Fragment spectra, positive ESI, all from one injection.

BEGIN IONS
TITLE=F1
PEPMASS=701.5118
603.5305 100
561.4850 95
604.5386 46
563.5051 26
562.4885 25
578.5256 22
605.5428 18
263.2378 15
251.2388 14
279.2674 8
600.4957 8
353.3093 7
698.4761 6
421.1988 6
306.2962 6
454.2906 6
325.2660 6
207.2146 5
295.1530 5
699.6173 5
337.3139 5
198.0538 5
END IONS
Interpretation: Tentative composition C39H74O8P+. tR 727 s.

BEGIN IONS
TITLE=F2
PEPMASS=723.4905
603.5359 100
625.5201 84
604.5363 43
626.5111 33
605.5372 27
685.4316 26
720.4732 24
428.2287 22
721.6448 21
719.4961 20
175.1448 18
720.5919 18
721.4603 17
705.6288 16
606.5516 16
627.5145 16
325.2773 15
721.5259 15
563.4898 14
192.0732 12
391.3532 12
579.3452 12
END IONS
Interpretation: Tentative composition C39H73NaO8P+. This scan alone may not settle the call. tR 703 s.

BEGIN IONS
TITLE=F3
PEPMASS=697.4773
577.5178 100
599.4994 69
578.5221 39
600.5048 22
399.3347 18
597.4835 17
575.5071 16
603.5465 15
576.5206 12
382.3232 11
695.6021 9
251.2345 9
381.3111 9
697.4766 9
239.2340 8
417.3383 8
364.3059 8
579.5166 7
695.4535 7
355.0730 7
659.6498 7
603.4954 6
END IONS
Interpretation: Ion C37H71NaO8P+, likely [M+Na]+ of C37H71O8P; structure open. Class: Glycerophospholipids. tR 724 s.
Peak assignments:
- m/z 697.4766 C37H71NaO8P+ precursor
- m/z 603.4954 C36H68NaO5+
- m/z 599.4994 C37H68NaO4+
- m/z 577.5178 C35H70NaO4+
- m/z 382.3232 C27H42O+•
- m/z 251.2345 C15H32NaO+

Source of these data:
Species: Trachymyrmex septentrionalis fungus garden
Acquired on: maXis
Material: fungus garden
Extract: dichloromethane/methanol
Method: C18 reversed phase, ESI, maXis Q-TOF
Study: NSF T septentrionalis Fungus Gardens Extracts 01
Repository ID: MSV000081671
